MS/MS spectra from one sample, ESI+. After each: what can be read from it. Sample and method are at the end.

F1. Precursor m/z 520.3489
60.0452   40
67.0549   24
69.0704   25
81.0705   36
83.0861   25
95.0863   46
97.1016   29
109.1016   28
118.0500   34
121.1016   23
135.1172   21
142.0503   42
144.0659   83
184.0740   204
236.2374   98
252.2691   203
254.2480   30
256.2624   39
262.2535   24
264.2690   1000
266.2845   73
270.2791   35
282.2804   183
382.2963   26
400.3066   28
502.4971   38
Fragments with one fitting formula: 144.0659 C6H10NO3+. Tentative formulas, best first: C26H50NO9+ 0.30. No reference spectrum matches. It comes off at 800 s.

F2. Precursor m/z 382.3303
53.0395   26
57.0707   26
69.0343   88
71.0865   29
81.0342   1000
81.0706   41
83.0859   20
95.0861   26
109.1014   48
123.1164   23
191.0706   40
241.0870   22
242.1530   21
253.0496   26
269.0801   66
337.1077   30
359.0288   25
Tentatively furan-2-ylmethyl octadecanoate, CCCCCCCCCCCCCCCCCC(=O)OCc1ccco1 or a related isomer (C23H40O3, [M+NH4]+). Class: Fatty Acyls. It comes off at 800 s.
Peak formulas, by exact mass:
- 69.0343 C4H5O+
- 81.0342 C5H5O+
- 81.0706 C6H9+
- 109.1014 C8H13+
Candidates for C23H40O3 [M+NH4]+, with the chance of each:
- 0.35 furan-2-ylmethyl octadecanoate, CCCCCCCCCCCCCCCCCC(=O)OCc1ccco1
- 0.65 other

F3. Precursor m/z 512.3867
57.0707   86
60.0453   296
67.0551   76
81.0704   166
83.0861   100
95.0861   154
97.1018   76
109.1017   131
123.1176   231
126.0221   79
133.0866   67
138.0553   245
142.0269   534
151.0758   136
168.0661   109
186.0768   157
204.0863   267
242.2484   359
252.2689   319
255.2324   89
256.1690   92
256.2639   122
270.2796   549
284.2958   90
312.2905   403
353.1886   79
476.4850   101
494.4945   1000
Tentative composition C29H55NO4P+. It comes off at 800 s.
Peak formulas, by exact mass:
- 57.0707 C4H9+
- 60.0453 C2H6NO+
- 67.0551 C5H7+
- 81.0704 C6H9+
- 83.0861 C6H11+
- 95.0861 C7H11+
- 97.1018 C7H13+
- 109.1017 C8H13+
- 123.1176 C9H15+
- 142.0269 C2H9NO4P+
- 242.2484 C15H32NO+
- 252.2689 C17H34N+
- 256.1690 C10H27NO4P+
- 256.2639 C16H34NO+
- 270.2796 C17H36NO+
- 284.2958 C18H38NO+

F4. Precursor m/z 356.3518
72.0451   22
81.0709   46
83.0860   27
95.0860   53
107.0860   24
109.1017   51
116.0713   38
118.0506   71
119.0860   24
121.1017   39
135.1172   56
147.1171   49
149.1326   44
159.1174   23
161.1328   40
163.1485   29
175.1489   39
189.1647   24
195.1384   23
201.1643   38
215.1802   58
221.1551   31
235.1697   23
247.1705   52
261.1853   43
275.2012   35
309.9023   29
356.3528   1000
Tentative composition C22H46NO2+. It comes off at 801 s.
Peak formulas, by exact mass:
- 72.0451 C3H6NO+
- 81.0709 C6H9+
- 83.0860 C6H11+
- 95.0860 C7H11+
- 107.0860 C8H11+
- 109.1017 C8H13+
- 116.0713 C5H10NO2+
- 119.0860 C9H11+
- 121.1017 C9H13+
- 135.1172 C10H15+
- 147.1171 C11H15+
- 149.1326 C11H17+
- 161.1328 C12H17+ (loss of C10H29NO2)
- 163.1485 C12H19+ (loss of C10H27NO2)
- 175.1489 C13H19+ (loss of C9H27NO2)
- 189.1647 C14H21+ (loss of C8H25NO2)
- 356.3528 precursor

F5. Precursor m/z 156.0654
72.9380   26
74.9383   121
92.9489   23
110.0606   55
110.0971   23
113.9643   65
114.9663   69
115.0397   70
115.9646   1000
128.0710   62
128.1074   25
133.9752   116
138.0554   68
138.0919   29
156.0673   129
Tentative composition C7H10NO3+. The call may need more than this one scan. Some main peaks are unassigned, so the spectrum may be mixed. It comes off at 801 s.

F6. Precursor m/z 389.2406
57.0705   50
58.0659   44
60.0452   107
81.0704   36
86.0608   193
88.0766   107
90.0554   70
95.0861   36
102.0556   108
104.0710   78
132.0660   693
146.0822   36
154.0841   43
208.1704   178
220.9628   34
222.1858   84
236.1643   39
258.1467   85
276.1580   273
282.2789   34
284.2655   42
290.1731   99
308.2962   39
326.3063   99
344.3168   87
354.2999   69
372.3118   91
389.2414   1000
Fragments with one fitting formula: 146.0822 C6H12NO3+, 132.0660 C5H10NO3+, 104.0710 C4H10NO2+, 102.0556 C4H8NO2+, 95.0861 C7H11+, 90.0554 C3H8NO2+, 88.0766 C4H10NO+, 86.0608 C4H8NO+, 81.0704 C6H9+, 60.0452 C2H6NO+, 58.0659 C3H8N+, 57.0705 C4H9+. No confident formula. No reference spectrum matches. It comes off at 801 s.

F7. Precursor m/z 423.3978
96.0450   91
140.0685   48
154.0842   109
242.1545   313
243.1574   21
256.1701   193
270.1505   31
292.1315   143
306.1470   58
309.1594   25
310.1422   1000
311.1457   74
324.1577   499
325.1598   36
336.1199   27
Tentative composition C31H51+. This scan alone may not settle the call. Some main peaks are unassigned, so the spectrum may be mixed. It comes off at 801 s.

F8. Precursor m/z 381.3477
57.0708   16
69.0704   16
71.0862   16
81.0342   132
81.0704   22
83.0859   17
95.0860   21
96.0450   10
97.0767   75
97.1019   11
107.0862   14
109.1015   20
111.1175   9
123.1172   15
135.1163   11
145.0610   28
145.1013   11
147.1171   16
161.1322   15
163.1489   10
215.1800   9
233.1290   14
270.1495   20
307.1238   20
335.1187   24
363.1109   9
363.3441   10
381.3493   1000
Fragments with one fitting formula: 163.1489 C12H19+, 147.1171 C11H15+, 145.1013 C11H13+, 145.0610 C5H9N2O3+, 123.1172 C9H15+, 111.1175 C8H15+, 109.1015 C8H13+, 107.0862 C8H11+, 97.1019 C7H13+, 97.0767 C5H9N2+, 96.0450 C5H6NO+, 95.0860 C7H11+, 83.0859 C6H11+, 81.0704 C6H9+, 81.0342 C5H5O+, 71.0862 C5H11+, 69.0704 C5H9+. Tentative formulas, best first: C23H45N2O2+ 0.35. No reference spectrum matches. It comes off at 801 s.

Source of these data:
Source given for the study: cereal vinegar sediment (food)
Mass spectrometer: Q Exactive HF-X
Preparation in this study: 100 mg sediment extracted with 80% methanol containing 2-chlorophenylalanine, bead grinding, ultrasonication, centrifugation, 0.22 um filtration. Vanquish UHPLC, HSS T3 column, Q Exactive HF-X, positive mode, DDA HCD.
Extract: 80% methanol
Material: cereal vinegar sediment
Method: positive mode, HSS T3, Q Exactive HF-X
Data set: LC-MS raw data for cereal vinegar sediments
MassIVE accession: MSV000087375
